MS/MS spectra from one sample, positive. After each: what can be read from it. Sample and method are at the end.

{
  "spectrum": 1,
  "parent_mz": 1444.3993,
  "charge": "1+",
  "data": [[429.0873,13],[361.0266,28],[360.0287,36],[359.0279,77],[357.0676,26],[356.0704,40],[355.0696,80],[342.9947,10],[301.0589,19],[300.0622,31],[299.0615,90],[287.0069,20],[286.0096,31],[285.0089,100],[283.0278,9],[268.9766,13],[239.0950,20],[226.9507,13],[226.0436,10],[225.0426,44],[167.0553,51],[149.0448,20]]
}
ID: Likely siloxane background ion. Estimated probability 0.95. tR 781 s.

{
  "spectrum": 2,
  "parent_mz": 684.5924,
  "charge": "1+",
  "data": [[617.4897,4],[594.4915,3],[593.4877,5],[575.4752,3],[313.2517,4],[303.3174,7],[282.2771,6],[205.1946,3],[192.1826,17],[191.1794,100,"C14H23+"],[149.1325,4],[135.1167,7,"C10H15+"],[123.0804,5,"C8H11O+"],[121.1004,3],[109.1011,6,"C8H13+"],[95.0858,8,"C7H11+"],[91.0578,3],[90.9766,3],[74.0969,12],[73.0471,4],[60.0450,10],[57.0704,4,"C4H9+"]]
}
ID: C44H78NO4+; most likely C44H74O4 as [M+NH4]+. No structure assigned. Estimated probability 0.85. tR 774 s.
Possible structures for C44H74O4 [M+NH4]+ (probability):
CCCCCCCCCCCCCC(=O)OC1CCC2(C)C(CCC3(C)C2CC=C2C4C(C)C(C)CCC4(C(=O)O)CCC23C)C1(C)C, p=0.17
CCCCCCCCCCCCCC(=O)OC1CCC2(C)C(CCC3(C)C2CC=C2C4CC(C)(C)CCC4(C(=O)O)CCC23C)C1(C)C (in silico), p=0.05
none of these, p=0.78

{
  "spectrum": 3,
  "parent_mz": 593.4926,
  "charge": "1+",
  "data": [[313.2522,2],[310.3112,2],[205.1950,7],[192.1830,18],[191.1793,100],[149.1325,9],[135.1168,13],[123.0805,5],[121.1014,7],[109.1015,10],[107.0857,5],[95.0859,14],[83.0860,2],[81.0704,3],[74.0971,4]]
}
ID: Candidate ion formulas, none certain: C40H65O3+ 0.83. If C40H65O3+: peaks explained: 205.1950 C15H25+, 191.1793 C14H23+, 149.1325 C11H17+, 135.1168 C10H15+, 123.0805 C8H11O+, 121.1014 C9H13+, 109.1015 C8H13+, 107.0857 C8H11+, 95.0859 C7H11+. tR 765 s.

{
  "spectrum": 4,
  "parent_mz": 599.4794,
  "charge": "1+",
  "data": [[599.4796,100,"C40H64NaO2+ precursor"],[461.5255,1],[415.2541,1],[370.7967,1],[303.3190,1],[264.9987,1],[254.7722,1],[226.9521,1],[177.1121,3],[161.9231,1],[158.9635,2],[149.8650,1],[134.0892,1],[133.0859,12],[110.9875,1],[91.0542,1,"C7H7+"],[90.9768,3],[90.0634,2],[89.0601,23],[87.0446,2,"C4H7O2+"],[74.0969,3],[57.0705,1,"C4H9+"]]
}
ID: Tentative composition C40H64NaO2+. This ion alone may not settle the call. Estimated probability 0.68. tR 788 s.

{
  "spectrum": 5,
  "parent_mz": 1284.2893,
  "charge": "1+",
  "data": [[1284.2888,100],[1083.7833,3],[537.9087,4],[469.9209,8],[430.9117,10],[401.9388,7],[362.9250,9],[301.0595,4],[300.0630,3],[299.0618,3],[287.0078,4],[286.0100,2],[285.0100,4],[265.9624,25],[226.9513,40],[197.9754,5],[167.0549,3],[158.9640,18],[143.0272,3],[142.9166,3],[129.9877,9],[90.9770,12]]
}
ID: Unassigned. tR 778 s.

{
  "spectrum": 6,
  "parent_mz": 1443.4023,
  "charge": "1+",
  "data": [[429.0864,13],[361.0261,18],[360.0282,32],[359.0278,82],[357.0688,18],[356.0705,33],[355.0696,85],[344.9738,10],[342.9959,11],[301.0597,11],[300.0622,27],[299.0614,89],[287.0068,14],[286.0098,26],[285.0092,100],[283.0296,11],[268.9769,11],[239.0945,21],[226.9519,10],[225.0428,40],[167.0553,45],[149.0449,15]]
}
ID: Likely siloxane background ion. Estimated probability 0.95. tR 773 s.

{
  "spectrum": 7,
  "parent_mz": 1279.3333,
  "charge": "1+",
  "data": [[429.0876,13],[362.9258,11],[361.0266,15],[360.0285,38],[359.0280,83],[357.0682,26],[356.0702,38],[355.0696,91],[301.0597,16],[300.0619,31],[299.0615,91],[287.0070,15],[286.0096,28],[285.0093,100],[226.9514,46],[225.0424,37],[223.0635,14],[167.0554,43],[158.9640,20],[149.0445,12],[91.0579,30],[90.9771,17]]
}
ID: Likely siloxane background ion. Estimated probability 0.95. tR 779 s.

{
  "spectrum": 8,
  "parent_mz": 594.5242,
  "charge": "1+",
  "data": [[226.9521,4],[215.1794,14,"C16H23+"],[193.1854,4],[192.1827,52],[191.1794,100,"C14H23+"],[189.1638,14,"C14H21+"],[158.9633,4],[149.1324,9,"C11H17+"],[136.1201,6],[135.1168,26,"C10H15+"],[129.9876,7],[122.1048,5],[121.1015,11,"C9H13+"],[119.0857,24,"C9H11+"],[109.1011,13,"C8H13+"],[107.0857,5,"C8H11+"],[95.0857,20,"C7H11+"],[93.0701,4,"C7H9+"],[90.9770,9],[81.0702,4,"C6H9+"],[74.0970,16],[57.0706,5,"C4H9+"]]
}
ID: Tentative composition C40H68NO2+. Estimated probability 0.65. tR 791 s.

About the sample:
Source given for the study: environmental samples
Acquired on: Q Exactive HF
Preparation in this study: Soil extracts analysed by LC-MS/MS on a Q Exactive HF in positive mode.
Method: positive mode LC-MS/MS, Q Exactive HF
Setting: forest
Material: forest soil
Title: Tuebingen Forest Soil Meta-Metabolome
